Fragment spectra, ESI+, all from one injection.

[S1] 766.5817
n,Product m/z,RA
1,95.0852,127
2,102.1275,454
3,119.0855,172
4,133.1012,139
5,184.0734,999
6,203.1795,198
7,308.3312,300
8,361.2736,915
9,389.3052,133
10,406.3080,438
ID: Small ions: 133.1012 C10H13+, 119.0855 C9H11+, 102.1275 C6H16N+, 95.0852 C7H11+. Formula: undetermined. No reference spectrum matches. tR 3621 s.

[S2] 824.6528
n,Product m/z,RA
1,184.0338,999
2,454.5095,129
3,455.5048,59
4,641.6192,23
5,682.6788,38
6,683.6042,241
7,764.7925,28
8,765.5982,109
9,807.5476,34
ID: Ion formula probably C48H91NO7P+. Some main peaks are unassigned, so the spectrum may be mixed. tR 3599 s.

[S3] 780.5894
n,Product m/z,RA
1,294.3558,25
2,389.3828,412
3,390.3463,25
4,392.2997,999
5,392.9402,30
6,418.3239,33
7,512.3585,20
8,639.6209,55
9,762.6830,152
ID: Ion formula probably C45H83NO7P+. tR 3659 s.

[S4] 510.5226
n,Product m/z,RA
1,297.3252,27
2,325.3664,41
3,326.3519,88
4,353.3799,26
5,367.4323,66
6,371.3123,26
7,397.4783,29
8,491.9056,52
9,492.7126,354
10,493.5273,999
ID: Ion formula probably C33H68NO2+. This scan alone may not settle the call. Some main peaks are unassigned, so the spectrum may be mixed. tR 3608 s.

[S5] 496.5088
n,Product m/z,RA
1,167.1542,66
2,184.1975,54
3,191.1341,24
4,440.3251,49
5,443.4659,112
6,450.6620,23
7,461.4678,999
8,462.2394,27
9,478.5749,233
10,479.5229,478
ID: Ion formula probably C32H66NO2+. This scan alone may not settle the call. tR 3512 s.

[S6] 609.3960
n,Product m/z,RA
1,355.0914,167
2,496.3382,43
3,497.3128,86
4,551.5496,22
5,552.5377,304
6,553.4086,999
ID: Ion formula probably C38H56O4P+. What was isolated is the M+2 isotope of that ion. tR 3554 s.

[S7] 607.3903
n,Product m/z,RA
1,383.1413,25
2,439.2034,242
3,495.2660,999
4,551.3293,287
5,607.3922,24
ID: Neutral losses: C4H8 to 551.3293. C38H56O4P+; most likely C38H55O4P as [M+H]+. No structure assigned. tR 3547 s.
Structure candidates for C38H55O4P [M+H]+, most likely first: CC(C)(C)c1ccc(OP(=O)(Oc2ccc(C(C)(C)C)cc2C(C)(C)C)Oc2ccc(C(C)(C)C)cc2C(C)(C)C)cc1 (in silico): 0.16; (2-tert-butylphenyl) bis(2,4-ditert-butylphenyl) phosphate, CC(C)(C)c1ccc(OP(=O)(Oc2ccccc2C(C)(C)C)Oc2ccc(C(C)(C)C)cc2C(C)(C)C)c(C(C)(C)C)c1: 0.04; other: 0.80

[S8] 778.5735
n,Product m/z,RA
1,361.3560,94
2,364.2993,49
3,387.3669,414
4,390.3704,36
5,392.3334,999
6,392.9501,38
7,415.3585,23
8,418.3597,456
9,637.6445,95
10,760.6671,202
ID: A weak lead: PE 40:4, C45H82NO8P, [M+H-H2O]+. This scan alone may not settle the call. tR 3534 s.

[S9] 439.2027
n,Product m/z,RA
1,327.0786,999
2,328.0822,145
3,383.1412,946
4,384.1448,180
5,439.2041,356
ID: Neutral losses: C4H8 to 383.1412. C26H32O4P+; most likely C26H31O4P as [M+H]+. No structure assigned. tR 3554 s.
Structure candidates for C26H31O4P [M+H]+, most likely first: bis(4-tert-butylphenyl) phenyl phosphate, CC(C)(C)c1ccc(OP(=O)(Oc2ccccc2)Oc2ccc(C(C)(C)C)cc2)cc1: 0.30; bis(2-tert-butylphenyl) phenyl phosphate, CC(C)(C)c1ccccc1OP(=O)(Oc1ccccc1)Oc1ccccc1C(C)(C)C: 0.12; (2,4-ditert-butylphenyl) diphenyl phosphate, CC(C)(C)c1ccc(OP(=O)(Oc2ccccc2)Oc2ccccc2)c(C(C)(C)C)c1: 0.03; other: 0.55

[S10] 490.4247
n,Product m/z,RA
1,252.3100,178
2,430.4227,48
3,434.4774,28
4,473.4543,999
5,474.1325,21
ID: Ion formula probably C31H56NO3+. Some main peaks are unassigned, so the spectrum may be mixed. tR 3488 s.

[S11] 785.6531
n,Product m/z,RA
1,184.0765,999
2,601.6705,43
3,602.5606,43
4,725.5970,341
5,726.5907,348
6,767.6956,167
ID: C45H90N2O6P+; most likely C45H89N2O6P as [M+H]+. No structure assigned. Class: Sphingolipids. tR 3498 s.

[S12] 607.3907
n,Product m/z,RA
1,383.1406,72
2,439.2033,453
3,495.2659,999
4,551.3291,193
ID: Neutral losses: C4H8 to 551.3291. C38H56O4P+; most likely C38H55O4P as [M+H]+. No structure assigned. tR 3612 s.
Structure candidates for C38H55O4P [M+H]+, most likely first: CC(C)(C)c1ccc(OP(=O)(Oc2ccc(C(C)(C)C)cc2C(C)(C)C)Oc2ccc(C(C)(C)C)cc2C(C)(C)C)cc1 (in silico): 0.16; (2-tert-butylphenyl) bis(2,4-ditert-butylphenyl) phosphate, CC(C)(C)c1ccc(OP(=O)(Oc2ccccc2C(C)(C)C)Oc2ccc(C(C)(C)C)cc2C(C)(C)C)c(C(C)(C)C)c1: 0.04; other: 0.80

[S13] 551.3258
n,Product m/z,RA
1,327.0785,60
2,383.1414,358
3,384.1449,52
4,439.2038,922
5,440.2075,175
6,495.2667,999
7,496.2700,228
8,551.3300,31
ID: [M+H]+ of C34H47O4P; best candidate, uncertain: bis(2,4-ditert-butylphenyl) phenyl phosphate, CC(C)(C)c1ccc(OP(=O)(Oc2ccccc2)Oc2ccc(C(C)(C)C)cc2C(C)(C)C)c(C(C)(C)C)c1. Class: Organic phosphoric acids and derivatives. tR 3549 s.
Structure candidates for C34H47O4P [M+H]+, most likely first: bis(2,4-ditert-butylphenyl) phenyl phosphate, CC(C)(C)c1ccc(OP(=O)(Oc2ccccc2)Oc2ccc(C(C)(C)C)cc2C(C)(C)C)c(C(C)(C)C)c1: 0.54; other: 0.46

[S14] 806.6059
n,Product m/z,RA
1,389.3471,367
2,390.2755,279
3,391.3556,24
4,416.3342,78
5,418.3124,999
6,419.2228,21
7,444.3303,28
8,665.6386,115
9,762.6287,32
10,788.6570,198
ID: C47H85NO7P+; most likely C47H86NO8P as [M+H-H2O]+. No structure assigned. tR 3640 s.

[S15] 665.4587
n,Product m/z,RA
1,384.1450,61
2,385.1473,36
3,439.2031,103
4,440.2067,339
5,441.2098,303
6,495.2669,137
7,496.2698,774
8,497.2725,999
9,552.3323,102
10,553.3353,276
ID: Ion formula probably C42H64O4P+. What was isolated is the M+2 isotope of that ion. tR 3546 s.

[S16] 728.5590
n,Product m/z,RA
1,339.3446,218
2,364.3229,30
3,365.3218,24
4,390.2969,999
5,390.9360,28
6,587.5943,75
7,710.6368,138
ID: Ion formula probably C41H79NO7P+. This scan alone may not settle the call. tR 3495 s.

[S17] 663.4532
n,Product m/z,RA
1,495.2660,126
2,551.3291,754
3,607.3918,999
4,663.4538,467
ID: Neutral losses: C4H8 to 607.3918. Likely Tris(2,4-di-tert-butylphenyl)phosphate, CC(C)(C)c1ccc(OP(=O)(Oc2ccc(C(C)(C)C)cc2C(C)(C)C)Oc2ccc(C(C)(C)C)cc2C(C)(C)C)c(C(C)(C)C)c1 (C42H63O4P, [M+H]+). tR 3662 s.
Structure candidates for C42H63O4P [M+H]+, most likely first: Tris(2,4-di-tert-butylphenyl)phosphate, CC(C)(C)c1ccc(OP(=O)(Oc2ccc(C(C)(C)C)cc2C(C)(C)C)Oc2ccc(C(C)(C)C)cc2C(C)(C)C)c(C(C)(C)C)c1: 0.78; other: 0.22

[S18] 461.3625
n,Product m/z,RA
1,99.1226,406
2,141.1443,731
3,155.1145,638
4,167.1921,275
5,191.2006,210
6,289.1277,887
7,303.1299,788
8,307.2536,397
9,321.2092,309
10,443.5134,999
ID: Composition C29H49O4+; not identified further. This scan alone may not settle the call. Some main peaks are unassigned, so the spectrum may be mixed. tR 3505 s.

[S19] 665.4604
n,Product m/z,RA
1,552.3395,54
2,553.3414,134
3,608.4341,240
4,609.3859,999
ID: Ion formula probably C42H64O4P+. What was isolated is the M+2 isotope of that ion. tR 3607 s.

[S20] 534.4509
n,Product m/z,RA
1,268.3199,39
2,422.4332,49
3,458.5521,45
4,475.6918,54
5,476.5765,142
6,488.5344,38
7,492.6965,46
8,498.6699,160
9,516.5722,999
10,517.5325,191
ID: Composition C33H60NO4+; not identified further. This scan alone may not settle the call. tR 3630 s.

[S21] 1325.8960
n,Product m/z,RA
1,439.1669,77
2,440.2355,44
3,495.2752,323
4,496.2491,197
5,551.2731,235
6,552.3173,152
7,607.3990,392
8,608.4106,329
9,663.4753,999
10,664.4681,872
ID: Composition C84H127O8P2+; not identified further. Another ion of the same compound would help confirm this. Some main peaks are unassigned, so the spectrum may be mixed. tR 3552 s.

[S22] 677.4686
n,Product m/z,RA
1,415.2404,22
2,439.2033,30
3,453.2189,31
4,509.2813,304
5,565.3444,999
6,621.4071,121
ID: Neutral losses: C4H8 to 621.4071. Ion formula probably C43H66O4P+. tR 3542 s.

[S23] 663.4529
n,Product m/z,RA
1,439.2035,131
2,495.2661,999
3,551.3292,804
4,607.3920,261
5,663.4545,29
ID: Neutral losses: C4H8 to 607.3920. Likely Tris(2,4-di-tert-butylphenyl)phosphate, CC(C)(C)c1ccc(OP(=O)(Oc2ccc(C(C)(C)C)cc2C(C)(C)C)Oc2ccc(C(C)(C)C)cc2C(C)(C)C)c(C(C)(C)C)c1 or a close isomer (C42H63O4P, [M+H]+). Class: Organic phosphoric acids and derivatives. tR 3538 s.
Structure candidates for C42H63O4P [M+H]+, most likely first: Tris(2,4-di-tert-butylphenyl)phosphate, CC(C)(C)c1ccc(OP(=O)(Oc2ccc(C(C)(C)C)cc2C(C)(C)C)Oc2ccc(C(C)(C)C)cc2C(C)(C)C)c(C(C)(C)C)c1: 0.40; tris(3,5-ditert-butylphenyl) phosphate, CC(C)(C)c1cc(OP(=O)(Oc2cc(C(C)(C)C)cc(C(C)(C)C)c2)Oc2cc(C(C)(C)C)cc(C(C)(C)C)c2)cc(C(C)(C)C)c1: 0.04; other: 0.56

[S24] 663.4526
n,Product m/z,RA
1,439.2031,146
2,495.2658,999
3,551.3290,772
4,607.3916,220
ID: Neutral losses: C4H8 to 607.3916. Likely Tris(2,4-di-tert-butylphenyl)phosphate, CC(C)(C)c1ccc(OP(=O)(Oc2ccc(C(C)(C)C)cc2C(C)(C)C)Oc2ccc(C(C)(C)C)cc2C(C)(C)C)c(C(C)(C)C)c1 or a close isomer (C42H63O4P, [M+H]+). Class: Organic phosphoric acids and derivatives. tR 3600 s.
Structure candidates for C42H63O4P [M+H]+, most likely first: Tris(2,4-di-tert-butylphenyl)phosphate, CC(C)(C)c1ccc(OP(=O)(Oc2ccc(C(C)(C)C)cc2C(C)(C)C)Oc2ccc(C(C)(C)C)cc2C(C)(C)C)c(C(C)(C)C)c1: 0.40; tris(3,5-ditert-butylphenyl) phosphate, CC(C)(C)c1cc(OP(=O)(Oc2cc(C(C)(C)C)cc(C(C)(C)C)c2)Oc2cc(C(C)(C)C)cc(C(C)(C)C)c2)cc(C(C)(C)C)c1: 0.04; other: 0.56

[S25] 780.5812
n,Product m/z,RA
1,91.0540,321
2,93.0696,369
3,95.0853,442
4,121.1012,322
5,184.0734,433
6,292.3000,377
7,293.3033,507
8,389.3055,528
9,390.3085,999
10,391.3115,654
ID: Small ions: 121.1012 C9H13+, 95.0853 C7H11+, 93.0696 C7H9+, 91.0540 C7H7+. Possible markers: 91.0540 (benzyl or tropylium). Formula: undetermined. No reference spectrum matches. tR 3486 s.

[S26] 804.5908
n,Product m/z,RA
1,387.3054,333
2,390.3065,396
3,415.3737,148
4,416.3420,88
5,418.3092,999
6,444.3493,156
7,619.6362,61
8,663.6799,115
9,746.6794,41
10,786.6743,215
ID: Ion formula probably C47H83NO7P+. tR 3542 s.

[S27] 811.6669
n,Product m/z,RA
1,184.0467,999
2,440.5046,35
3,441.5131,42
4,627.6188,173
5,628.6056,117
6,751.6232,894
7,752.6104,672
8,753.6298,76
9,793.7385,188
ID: Ion formula probably C47H92N2O6P+. This scan alone may not settle the call. tR 3517 s.

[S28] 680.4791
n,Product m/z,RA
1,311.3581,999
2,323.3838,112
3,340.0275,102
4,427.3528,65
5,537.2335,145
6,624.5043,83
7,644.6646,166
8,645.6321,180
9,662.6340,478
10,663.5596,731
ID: Ion formula probably C42H67NO4P+. Another ion of the same compound would help confirm this. Some main peaks are unassigned, so the spectrum may be mixed. tR 3606 s.

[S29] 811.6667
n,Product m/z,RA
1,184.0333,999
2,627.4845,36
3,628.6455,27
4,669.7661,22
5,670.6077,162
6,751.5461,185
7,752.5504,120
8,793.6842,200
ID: Ion formula probably C47H92N2O6P+. This scan alone may not settle the call. Some main peaks are unassigned, so the spectrum may be mixed. tR 3591 s.

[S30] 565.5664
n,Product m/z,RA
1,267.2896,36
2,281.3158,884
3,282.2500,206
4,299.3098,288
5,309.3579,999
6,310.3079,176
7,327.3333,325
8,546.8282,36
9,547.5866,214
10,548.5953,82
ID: Composition C36H73N2O2+; not identified further. This scan alone may not settle the call. Some main peaks are unassigned, so the spectrum may be mixed. tR 3656 s.

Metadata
Organism or sample type: Homo sapiens
Mass spectrometer: LTQ Orbitrap Velos
Sample: time: 48 h; method: lipidomics, positive mode, HSS T3 column, LTQ Orbitrap Velos; material: primary human microvascular endothelial cells; treatment: mock infection; extract: MPLEx chloroform phase (lipids)
Data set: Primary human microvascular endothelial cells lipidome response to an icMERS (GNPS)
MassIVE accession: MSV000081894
